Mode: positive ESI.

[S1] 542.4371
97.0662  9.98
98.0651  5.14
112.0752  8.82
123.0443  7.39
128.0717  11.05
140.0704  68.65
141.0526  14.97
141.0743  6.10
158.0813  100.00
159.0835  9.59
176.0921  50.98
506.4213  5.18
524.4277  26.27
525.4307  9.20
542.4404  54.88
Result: Mass differences fit H2O to 524.4277. Small ions: 158.0813 C7H12NO3+, 140.0704 C7H10NO2+, 123.0443 C7H7O2+. Ranked ion formulas (unconfirmed): C29H61NNaO6+ (score 0.09, explains 62%). tR 511 s.

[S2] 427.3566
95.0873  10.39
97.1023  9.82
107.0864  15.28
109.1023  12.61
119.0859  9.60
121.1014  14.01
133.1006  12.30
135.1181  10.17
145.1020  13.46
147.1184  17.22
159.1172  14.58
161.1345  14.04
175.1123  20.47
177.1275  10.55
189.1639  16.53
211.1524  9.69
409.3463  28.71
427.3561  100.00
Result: The ion is C29H47O2+. tR 510 s.

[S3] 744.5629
119.0889  8.89
184.0750  8.94 (C12H10NO+)
263.2416  9.85
264.2699  17.82
272.2598  18.21
274.2490  10.42
280.2632  37.62 (C18H34NO+)
290.2472  12.98 (C19H32NO+)
292.2641  100.00 (C19H34NO+)
310.2767  17.02
311.2759  8.60
364.3213  11.39 (C23H42NO2+)
439.3601  8.94
546.4839  14.84
564.4963  11.54 (C35H66NO4+)
565.5013  11.49
603.5359  9.47 (C39H71O4+)
744.5518  13.50
Result: Best ion formula, uncertain: C41H78NO10+. Class: Sphingolipids. (p = 0.81). tR 490 s.

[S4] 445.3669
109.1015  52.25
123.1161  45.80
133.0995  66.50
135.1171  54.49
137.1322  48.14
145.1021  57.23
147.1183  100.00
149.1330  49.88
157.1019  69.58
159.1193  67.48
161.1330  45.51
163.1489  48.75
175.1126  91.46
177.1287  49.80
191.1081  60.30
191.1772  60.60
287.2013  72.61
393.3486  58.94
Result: Best ion formula, uncertain: C29H49O3+. This scan alone may not settle the call. tR 500 s.

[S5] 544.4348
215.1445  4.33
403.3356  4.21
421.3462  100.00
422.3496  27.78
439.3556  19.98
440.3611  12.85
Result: Ion C34H58NO4+, likely [M+NH4]+ of C34H54O4; structure open. Some main peaks are unassigned, so the spectrum may be mixed. tR 497 s.

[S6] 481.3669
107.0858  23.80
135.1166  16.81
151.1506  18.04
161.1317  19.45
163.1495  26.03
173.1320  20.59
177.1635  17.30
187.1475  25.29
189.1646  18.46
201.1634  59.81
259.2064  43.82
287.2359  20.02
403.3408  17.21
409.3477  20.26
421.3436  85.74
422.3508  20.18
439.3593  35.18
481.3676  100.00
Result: The ion is C32H49O3+. This scan alone may not settle the call. tR 481 s.

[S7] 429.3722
95.0861  6.79 (C7H11+)
107.0861  4.28 (C8H11+)
109.1015  4.54 (C8H13+)
135.1169  5.29 (C10H15+)
145.1016  5.01 (C11H13+)
147.1171  5.91 (C11H15+)
149.1327  4.40 (C11H17+)
157.1016  7.65 (C12H13+)
159.1167  8.71 (C12H15+)
161.0960  4.27 (C11H13O+)
163.1120  4.28 (C11H15O+)
173.1322  5.08 (C13H17+)
175.1119  17.59 (C12H15O+)
253.1956  5.96
393.3513  12.00 (C29H45+)
411.3614  26.71 (C29H47O+)
412.3652  7.36
429.3719  100.00 (C29H49O2+ (precursor))
Result: Tentatively CCC(CCC(C)C1CCC2C3C(=O)C=C4CC(O)CCC4(C)C3CCC12C)C(C)C or a related isomer (C29H48O2, [M+H]+). Class: Steroids and steroid derivatives. (p = 0.51). tR 515 s.
Possible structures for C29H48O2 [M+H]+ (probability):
- CCC(CCC(C)C1CCC2C3C(=O)C=C4CC(O)CCC4(C)C3CCC12C)C(C)C 0.35
- CCC(CCC(C)C1CCC2C3C(C=O)=C4CC(O)CCC4(C)C3CCC12C)C(C)C 0.07
- Stigmastane-3,6-dione, CCC(CCC(C)C1CCC2C3CC(=O)C4CC(=O)CCC4(C)C3CCC12C)C(C)C 0.05
- not listed 0.53

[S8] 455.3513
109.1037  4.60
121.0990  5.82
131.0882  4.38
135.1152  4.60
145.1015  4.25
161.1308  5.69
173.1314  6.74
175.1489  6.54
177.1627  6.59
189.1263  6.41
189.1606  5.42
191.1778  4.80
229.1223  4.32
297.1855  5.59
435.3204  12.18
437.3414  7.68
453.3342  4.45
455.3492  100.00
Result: The ion is C30H47O3+. tR 498 s.

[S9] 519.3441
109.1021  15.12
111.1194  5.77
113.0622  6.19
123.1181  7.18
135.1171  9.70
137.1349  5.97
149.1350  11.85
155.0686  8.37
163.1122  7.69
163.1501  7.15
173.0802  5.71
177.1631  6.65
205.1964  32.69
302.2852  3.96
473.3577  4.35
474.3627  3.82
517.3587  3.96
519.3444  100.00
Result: Small ions: 163.1122 C11H15O+, 135.1171 C10H15+. tR 516 s.

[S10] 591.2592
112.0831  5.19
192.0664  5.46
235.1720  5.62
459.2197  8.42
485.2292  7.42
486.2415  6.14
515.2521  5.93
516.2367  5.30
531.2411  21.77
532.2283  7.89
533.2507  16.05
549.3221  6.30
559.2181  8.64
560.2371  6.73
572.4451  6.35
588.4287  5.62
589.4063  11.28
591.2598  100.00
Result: Best ion formula, uncertain: C35H35N4O5+. This scan alone may not settle the call. tR 477 s.

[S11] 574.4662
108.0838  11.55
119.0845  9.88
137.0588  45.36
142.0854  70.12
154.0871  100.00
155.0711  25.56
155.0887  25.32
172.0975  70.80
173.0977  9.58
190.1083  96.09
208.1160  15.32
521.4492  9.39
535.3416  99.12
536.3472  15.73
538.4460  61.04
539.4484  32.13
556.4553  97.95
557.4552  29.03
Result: Mass differences fit H2O to 556.4553, 2 H2O to 538.4460. Small ions: 172.0975 C8H14NO3+. tR 485 s.

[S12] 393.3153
157.1028  57.23
159.1172  36.25 (C12H15+)
193.1028  21.18
195.1164  37.77 (C15H15+)
196.1225  15.14
207.1158  15.62 (C16H15+)
208.1238  19.45 (C16H16+•)
209.1310  54.15
211.1483  16.22 (C16H19+)
221.1299  16.05
223.1472  39.33 (C17H19+)
235.1471  100.00 (C18H19+)
236.1527  18.26
249.1627  82.76 (C19H21+)
250.1698  86.47
251.1797  46.24 (C19H23+)
375.3035  66.60 (C28H39+)
376.3053  19.45
Result: Best ion formula, uncertain: C28H41O+. (p = 0.86). tR 478 s.

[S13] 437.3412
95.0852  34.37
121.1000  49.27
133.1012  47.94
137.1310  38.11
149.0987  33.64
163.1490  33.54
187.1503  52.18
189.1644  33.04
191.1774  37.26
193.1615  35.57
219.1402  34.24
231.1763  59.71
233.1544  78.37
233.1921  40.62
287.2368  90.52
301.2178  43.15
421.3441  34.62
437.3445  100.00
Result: Small ions: 133.1012 C10H13+, 95.0852 C7H11+. tR 497 s.

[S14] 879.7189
429.3708  4.14
451.3529  100.00 (C29H48NaO2+)
452.3597  24.02 (C29H49NaO2+•)
469.3636  35.06 (C29H50NaO3+)
470.3671  9.80
492.3806  4.89
Result: Best ion formula, uncertain: C58H96NaO4+. Class: Steroids and steroid derivatives. (p = 0.88). tR 517 s.

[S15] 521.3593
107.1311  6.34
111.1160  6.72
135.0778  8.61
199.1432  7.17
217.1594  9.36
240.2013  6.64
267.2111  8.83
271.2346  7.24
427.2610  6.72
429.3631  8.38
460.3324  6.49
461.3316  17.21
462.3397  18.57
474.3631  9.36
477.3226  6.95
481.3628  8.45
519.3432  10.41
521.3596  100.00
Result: Best ion formula, uncertain: C32H50NaO4+. tR 498 s.

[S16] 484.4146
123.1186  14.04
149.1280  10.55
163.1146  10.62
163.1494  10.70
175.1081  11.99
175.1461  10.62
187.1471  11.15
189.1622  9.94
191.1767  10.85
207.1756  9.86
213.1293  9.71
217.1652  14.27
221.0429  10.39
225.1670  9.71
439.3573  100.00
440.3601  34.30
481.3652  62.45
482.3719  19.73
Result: Best ion formula, uncertain: C32H54NO2+. Some main peaks are unassigned, so the spectrum may be mixed. tR 499 s.

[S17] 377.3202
107.0858  6.02 (C8H11+)
135.1172  4.46 (C10H15+)
142.0772  7.77
149.1336  13.26
155.0851  4.08 (C12H11+)
157.1016  100.00 (C12H13+)
158.1064  11.63
159.1163  57.37 (C12H15+)
160.1192  4.89
171.1182  9.22
183.1161  4.04 (C14H15+)
197.1328  9.35 (C15H17+)
211.1467  6.71
237.1638  4.61 (C18H21+)
251.1799  8.76 (C19H23+)
252.1885  6.52
253.1967  6.73
377.3197  64.31 (C28H41+ (precursor))
Result: Best ion formula, uncertain: C28H41+. (p = 0.75). tR 487 s.

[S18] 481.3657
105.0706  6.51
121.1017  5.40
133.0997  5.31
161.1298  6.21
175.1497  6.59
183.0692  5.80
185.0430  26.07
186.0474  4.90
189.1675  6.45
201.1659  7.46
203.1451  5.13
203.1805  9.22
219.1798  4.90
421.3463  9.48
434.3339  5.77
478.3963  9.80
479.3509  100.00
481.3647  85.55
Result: The ion is C30H50NaO3+. This ion alone may not settle the call. tR 501 s.

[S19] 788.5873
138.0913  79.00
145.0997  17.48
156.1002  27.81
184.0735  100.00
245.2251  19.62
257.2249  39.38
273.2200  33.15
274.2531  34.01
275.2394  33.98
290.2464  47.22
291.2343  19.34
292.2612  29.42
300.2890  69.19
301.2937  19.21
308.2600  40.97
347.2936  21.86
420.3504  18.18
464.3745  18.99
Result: Small ions: 138.0913 C8H12NO+. tR 503 s.

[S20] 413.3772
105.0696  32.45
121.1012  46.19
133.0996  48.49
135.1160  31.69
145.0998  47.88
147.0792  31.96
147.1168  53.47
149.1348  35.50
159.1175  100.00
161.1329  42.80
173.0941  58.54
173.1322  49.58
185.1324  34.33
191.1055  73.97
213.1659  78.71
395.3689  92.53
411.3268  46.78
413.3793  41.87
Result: The ion is C29H49O+. tR 479 s.

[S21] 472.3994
105.0715  6.14
106.0499  100.00 (C3H8NO3+)
119.0869  5.65
121.1042  7.52
128.0663  6.83
133.1035  7.45
149.1323  8.14 (C11H17+)
161.1297  5.65
175.1483  6.69 (C13H19+)
185.1398  7.17
189.1668  7.24
205.0862  5.86
353.3151  8.48
408.3841  5.52 (C26H50NO2+)
427.3594  20.35
436.3834  9.86
454.3860  7.10
455.3995  8.83
Result: Best ion formula, uncertain: C27H54NO5+. (p = 0.84). tR 509 s.

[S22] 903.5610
503.2466  10.86 (C34H33NO3+•)
521.2532  8.30
537.2506  26.15 (C32H33N4O4+)
538.2552  39.58 (C29H36N3O7+)
539.2612  9.16
565.2441  41.24 (C33H33N4O5+)
566.2480  13.61
581.2778  10.41 (C34H37N4O5+)
606.2461  4.90 (C37H36NO7+)
607.2553  17.18 (C35H35N4O6+)
608.2561  5.10
624.2510  9.94
625.2660  100.00 (C35H37N4O7+)
626.2682  31.69
627.2723  7.96
885.5554  13.73 (C55H73N4O6+)
886.5533  8.05
903.5638  55.66 (C55H75N4O7+ (precursor))
Result: Ion C55H75N4O7+, likely [M+H]+ of C55H74N4O7; structure open. This scan alone may not settle the call. (p = 0.74). tR 492 s.

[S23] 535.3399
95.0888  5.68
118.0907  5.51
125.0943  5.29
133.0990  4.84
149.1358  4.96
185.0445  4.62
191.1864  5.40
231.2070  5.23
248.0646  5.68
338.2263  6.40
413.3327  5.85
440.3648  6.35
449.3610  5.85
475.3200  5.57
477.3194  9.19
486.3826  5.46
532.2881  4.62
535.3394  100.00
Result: Best ion formula, uncertain: C32H48NaO5+. This scan alone may not settle the call. tR 486 s.

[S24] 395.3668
105.0716  21.42
117.0703  19.30 (C9H9+)
119.0853  16.47 (C9H11+)
131.0860  34.38 (C10H11+)
133.1016  62.65 (C10H13+)
143.0859  27.66 (C11H11+)
145.1014  100.00 (C11H13+)
147.1171  61.23 (C11H15+)
157.0997  27.73
159.1176  94.24 (C12H15+)
161.1335  17.29
173.1329  33.23 (C13H17+)
185.1314  25.61 (C14H17+)
187.1514  31.42
199.1488  28.37 (C15H19+)
213.1644  26.98 (C16H21+)
255.2108  21.91 (C19H27+)
395.3682  39.53 (C29H47+ (precursor))
Result: Best ion formula, uncertain: C29H47+. Class: Steroids and steroid derivatives. (p = 0.88). tR 508 s.
Possible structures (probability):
- Ikshusterol, CCC(CCC(C)C1CCC2C3C(O)C=C4CC(O)CCC4(C)C3CCC12C)C(C)C as [M+H-2H2O]+ 0.19
- Stigmast-4-ene-3,6-diol, CCC(CCC(C)C1CCC2C3CC(O)C4=CC(O)CCC4(C)C3CCC12C)C(C)C as [M+H-2H2O]+ 0.04
- CCC(CCC(C)C1CCC2C3C=CC4=CC=CCC4(C)C3CCC12C)C(C)C as [M+H]+ 0.04
- not listed 0.73

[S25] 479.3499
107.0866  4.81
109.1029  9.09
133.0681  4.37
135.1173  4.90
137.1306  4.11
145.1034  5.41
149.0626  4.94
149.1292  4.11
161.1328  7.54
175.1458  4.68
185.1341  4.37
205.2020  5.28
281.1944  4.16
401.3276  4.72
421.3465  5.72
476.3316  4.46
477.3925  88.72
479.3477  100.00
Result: Best ion formula, uncertain: C30H48NaO3+. This scan alone may not settle the call. tR 504 s.

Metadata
Sample origin: Atta texana
MS platform: maXis
Sample: extract: dichloromethane-methanol (2:1); method: C18 reversed phase LC, maXis Q-TOF, ESI positive; setting: fungus garden layer C; material: fungus garden
Data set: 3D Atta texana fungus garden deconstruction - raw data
Tags: Atta texana, Fungus-growing Atta texana
